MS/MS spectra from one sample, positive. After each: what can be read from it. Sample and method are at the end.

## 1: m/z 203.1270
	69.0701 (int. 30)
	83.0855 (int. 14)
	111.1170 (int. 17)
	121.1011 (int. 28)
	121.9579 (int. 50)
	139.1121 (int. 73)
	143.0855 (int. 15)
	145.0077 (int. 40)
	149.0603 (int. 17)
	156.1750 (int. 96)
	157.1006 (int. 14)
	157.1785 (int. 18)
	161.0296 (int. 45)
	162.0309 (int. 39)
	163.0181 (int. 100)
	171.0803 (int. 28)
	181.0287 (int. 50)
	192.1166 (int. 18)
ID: Losses from the precursor: CH2O2 + H2O to 139.1121. Peaks explained: 139.1121 C9H15O+, 69.0701 C5H9+. C10H19O4+; most likely C10H18O4 as [M+H]+. No structure assigned. It comes off at 259 s.

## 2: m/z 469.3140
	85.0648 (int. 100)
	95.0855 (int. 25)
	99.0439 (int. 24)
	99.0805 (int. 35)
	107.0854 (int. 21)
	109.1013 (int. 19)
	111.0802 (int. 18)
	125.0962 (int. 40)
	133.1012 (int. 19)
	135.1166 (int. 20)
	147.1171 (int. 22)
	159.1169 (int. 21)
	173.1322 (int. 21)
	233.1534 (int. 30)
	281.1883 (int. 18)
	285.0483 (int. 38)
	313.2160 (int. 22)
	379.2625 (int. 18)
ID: Peaks explained: 125.0962 C8H13O+, 85.0648 C5H9O+. Tentative composition C26H45O7+. It comes off at 260 s.

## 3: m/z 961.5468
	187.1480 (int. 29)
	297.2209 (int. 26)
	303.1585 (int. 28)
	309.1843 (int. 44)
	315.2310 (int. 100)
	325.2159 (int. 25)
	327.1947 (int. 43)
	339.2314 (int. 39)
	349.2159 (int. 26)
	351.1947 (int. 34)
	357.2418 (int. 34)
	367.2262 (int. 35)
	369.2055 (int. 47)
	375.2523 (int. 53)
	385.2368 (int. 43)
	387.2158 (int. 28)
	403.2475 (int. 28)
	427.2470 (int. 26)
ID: No confident formula. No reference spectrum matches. It comes off at 262 s.

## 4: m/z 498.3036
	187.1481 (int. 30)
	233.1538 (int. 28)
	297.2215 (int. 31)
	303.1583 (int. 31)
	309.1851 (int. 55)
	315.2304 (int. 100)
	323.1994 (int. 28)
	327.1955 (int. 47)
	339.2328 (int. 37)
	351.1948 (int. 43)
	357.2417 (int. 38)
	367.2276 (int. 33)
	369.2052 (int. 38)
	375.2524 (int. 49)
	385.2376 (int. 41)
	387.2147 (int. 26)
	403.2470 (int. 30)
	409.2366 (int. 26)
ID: Main product ions: 385.2376 C24H33O4+, 375.2524 C23H35O4+, 357.2417 C23H33O3+, 351.1948 C23H27O3+. C26H44NO8+; most likely C26H40O8 as [M+NH4]+. No structure assigned. It comes off at 263 s.

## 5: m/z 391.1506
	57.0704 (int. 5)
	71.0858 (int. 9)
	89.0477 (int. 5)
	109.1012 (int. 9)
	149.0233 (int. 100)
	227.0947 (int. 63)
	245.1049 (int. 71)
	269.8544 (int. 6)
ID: Tentative composition C19H28KO6+. This ion alone may not settle the call. It comes off at 266 s.

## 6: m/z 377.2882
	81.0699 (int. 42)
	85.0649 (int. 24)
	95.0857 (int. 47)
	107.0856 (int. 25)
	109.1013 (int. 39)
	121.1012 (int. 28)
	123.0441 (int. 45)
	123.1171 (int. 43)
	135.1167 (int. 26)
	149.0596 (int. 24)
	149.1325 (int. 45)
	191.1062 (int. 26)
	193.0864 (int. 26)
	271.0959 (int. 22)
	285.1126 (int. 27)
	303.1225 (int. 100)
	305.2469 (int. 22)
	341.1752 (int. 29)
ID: Tentative composition C20H41O6+. This ion alone may not settle the call. It comes off at 268 s.

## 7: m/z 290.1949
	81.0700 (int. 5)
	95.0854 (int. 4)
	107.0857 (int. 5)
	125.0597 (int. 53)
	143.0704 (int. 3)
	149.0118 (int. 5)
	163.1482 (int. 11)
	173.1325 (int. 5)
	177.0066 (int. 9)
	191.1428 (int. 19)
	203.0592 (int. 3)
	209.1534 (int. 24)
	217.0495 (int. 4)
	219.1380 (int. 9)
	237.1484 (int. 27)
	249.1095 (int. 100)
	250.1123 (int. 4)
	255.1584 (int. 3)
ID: C14H28NO5+; most likely C14H24O5 as [M+NH4]+. No structure assigned. This scan alone may not settle the call. It comes off at 269 s.

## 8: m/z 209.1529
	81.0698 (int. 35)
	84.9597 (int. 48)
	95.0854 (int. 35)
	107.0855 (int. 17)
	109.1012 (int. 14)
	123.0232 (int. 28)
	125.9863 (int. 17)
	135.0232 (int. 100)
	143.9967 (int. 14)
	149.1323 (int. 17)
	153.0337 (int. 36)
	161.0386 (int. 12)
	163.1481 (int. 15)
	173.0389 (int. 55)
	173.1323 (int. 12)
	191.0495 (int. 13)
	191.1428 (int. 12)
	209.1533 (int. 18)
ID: Losses from the precursor: H2O to 191.1428, 2 H2O to 173.1323, CH2O2 to 163.1481, C2H4O2 to 149.1323. Ion formula C13H21O2+; adduct and structure open. Much of the strong signal is not assigned to this ion. It comes off at 269 s.

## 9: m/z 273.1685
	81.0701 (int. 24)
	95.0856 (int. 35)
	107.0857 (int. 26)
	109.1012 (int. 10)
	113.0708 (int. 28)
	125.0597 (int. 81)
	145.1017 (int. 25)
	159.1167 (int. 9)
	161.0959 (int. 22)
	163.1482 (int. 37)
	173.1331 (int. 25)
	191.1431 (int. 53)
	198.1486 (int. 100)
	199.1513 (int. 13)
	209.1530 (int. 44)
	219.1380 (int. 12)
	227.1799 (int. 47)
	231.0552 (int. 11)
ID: Losses from the precursor: 3 H2O to 219.1380, CH2O2 + H2O to 209.1530. Ion formula C14H25O5+; adduct and structure open. This ion alone may not settle the call. It comes off at 269 s.

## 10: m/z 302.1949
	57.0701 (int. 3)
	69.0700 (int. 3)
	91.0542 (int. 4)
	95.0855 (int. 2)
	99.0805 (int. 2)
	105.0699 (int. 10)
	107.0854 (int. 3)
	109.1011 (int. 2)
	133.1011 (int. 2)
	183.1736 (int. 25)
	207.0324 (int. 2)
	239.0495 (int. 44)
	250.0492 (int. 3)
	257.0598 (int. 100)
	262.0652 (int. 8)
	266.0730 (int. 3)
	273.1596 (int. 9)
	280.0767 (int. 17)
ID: Ion formula C15H28NO5+; adduct and structure open. This scan alone may not settle the call. Much of the strong signal is not assigned to this ion. It comes off at 276 s.

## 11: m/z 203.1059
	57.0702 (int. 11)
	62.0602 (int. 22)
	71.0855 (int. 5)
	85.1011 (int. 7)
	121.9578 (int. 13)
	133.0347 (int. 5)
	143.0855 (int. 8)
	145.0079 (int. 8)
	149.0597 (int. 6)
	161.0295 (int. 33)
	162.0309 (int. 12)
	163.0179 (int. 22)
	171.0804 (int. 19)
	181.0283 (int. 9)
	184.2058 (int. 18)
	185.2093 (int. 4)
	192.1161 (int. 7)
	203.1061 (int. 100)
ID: Losses from the precursor: CH4O to 171.0804, C2H4O2 to 143.0855. Tentative composition C13H15O2+. May be an in-source fragment. It comes off at 280 s.

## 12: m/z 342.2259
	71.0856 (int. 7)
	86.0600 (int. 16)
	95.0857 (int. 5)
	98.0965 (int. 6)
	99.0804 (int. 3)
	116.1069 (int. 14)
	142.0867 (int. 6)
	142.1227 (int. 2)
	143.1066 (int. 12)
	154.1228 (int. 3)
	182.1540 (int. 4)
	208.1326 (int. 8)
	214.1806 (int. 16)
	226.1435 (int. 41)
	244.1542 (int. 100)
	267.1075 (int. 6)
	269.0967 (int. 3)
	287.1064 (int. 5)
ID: Assigned ions: 244.1542 C12H22NO4+, 226.1435 C12H20NO3+, 214.1806 C12H24NO2+, 86.0600 C4H8NO+. Tentative composition C18H32NO5+. It comes off at 281 s.

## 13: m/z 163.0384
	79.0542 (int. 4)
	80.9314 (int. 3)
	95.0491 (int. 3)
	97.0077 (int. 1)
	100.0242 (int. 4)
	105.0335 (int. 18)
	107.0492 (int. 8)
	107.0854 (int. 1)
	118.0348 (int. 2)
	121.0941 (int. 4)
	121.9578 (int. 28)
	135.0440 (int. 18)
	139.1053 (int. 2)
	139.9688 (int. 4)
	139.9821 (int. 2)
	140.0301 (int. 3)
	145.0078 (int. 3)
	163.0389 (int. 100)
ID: Losses from the precursor: CO to 135.0440. Tentative composition C9H7O3+. It comes off at 286 s.

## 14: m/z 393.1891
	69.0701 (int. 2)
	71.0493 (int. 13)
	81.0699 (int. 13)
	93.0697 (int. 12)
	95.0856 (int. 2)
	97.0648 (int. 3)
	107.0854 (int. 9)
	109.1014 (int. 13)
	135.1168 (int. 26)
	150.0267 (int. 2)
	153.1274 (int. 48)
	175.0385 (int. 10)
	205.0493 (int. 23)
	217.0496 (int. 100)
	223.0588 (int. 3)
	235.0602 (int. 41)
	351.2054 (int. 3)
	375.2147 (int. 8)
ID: Assigned ions: 235.0602 C12H11O5+, 217.0496 C12H9O4+, 205.0493 C11H9O4+, 153.1274 C10H17O+, 135.1168 C10H15+, 109.1014 C8H13+. C21H29O7+; most likely C21H28O7 as [M+H]+. No structure assigned. It comes off at 286 s.
Structure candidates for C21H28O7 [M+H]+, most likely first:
  6% CC(=CCOc1c(CCC(=O)O)c(O)cc2occc12)CCC(O)C(C)(C)O
  4% Cochlearol P, CC12CCC(O)C(C)(C)C1CCC(CC(=O)c1cc(O)ccc1O)(C(=O)O)O2
  90% not listed

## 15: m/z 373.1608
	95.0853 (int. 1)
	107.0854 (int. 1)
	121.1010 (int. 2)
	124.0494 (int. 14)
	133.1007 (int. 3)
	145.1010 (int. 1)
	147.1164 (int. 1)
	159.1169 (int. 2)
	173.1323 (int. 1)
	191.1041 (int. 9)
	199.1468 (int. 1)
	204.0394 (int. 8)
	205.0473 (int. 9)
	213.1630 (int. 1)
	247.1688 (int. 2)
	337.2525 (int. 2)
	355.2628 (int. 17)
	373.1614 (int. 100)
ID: Fragments: 205.0473 C9H10NaO4+, 191.1041 C10H16NaO2+, 133.1007 C10H13+. Tentative composition C19H26NaO6+. It comes off at 290 s.

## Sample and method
Sample origin: Gorilla gorilla
Instrument: Q Exactive
Material: feces
Method: LC-MS/MS, Q Exactive, DDA
Extract: 50% methanol
Project: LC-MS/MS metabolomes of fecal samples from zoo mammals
